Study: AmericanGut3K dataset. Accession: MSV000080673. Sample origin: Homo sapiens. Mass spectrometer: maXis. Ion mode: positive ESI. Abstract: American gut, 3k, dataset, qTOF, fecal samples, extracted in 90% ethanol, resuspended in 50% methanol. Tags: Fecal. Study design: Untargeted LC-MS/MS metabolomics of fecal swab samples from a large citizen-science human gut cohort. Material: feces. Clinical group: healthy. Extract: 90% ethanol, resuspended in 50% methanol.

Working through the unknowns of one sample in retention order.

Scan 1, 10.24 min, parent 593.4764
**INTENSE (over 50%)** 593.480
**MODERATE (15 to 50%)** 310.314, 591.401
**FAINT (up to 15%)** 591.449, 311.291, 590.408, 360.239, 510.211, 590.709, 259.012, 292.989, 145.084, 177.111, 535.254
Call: Best ion formula, uncertain: C36H65O6+. A better scan would help confirm this.

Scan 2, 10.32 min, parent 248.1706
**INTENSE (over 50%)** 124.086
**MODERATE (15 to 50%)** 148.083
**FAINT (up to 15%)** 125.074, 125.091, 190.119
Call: Best ion formula, uncertain: C12H19N6+. The selected precursor is its M+1 isotope peak.

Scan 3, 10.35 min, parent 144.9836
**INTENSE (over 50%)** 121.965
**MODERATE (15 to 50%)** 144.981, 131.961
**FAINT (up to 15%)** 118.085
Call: Likely inorganic or metal-containing ion.

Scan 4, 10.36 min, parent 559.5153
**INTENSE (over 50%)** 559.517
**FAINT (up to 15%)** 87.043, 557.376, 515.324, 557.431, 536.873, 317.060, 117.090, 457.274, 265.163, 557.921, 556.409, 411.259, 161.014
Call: Best ion formula, uncertain: C34H68N2NaO2+. Another ion of the same compound would help confirm this.

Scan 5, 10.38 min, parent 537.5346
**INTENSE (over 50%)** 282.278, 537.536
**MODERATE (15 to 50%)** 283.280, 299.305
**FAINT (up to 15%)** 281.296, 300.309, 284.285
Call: [M+H]+ of C34H68N2O2; a weak lead is N-[2-(hexadecanoylamino)ethyl]hexadecanamide, CCCCCCCCCCCCCCCC(=O)NCCNC(=O)CCCCCCCCCCCCCCC or something close to it. A better scan would help confirm this.
Candidates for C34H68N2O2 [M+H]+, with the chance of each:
- N-[2-(hexadecanoylamino)ethyl]hexadecanamide, CCCCCCCCCCCCCCCC(=O)NCCNC(=O)CCCCCCCCCCCCCCC, p=70%
- other, p=30%
Fragment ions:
- 537.536 = precursor
- 299.305 = C18H39N2O+
- 282.278 = C18H36NO+
- 281.296 = C18H37N2+

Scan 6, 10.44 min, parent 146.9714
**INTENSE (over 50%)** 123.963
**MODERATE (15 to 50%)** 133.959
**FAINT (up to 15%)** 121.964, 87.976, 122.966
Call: Likely inorganic or metal-containing ion.

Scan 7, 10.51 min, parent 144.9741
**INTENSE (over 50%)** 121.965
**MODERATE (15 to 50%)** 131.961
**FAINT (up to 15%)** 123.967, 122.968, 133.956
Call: Likely inorganic or metal-containing ion.
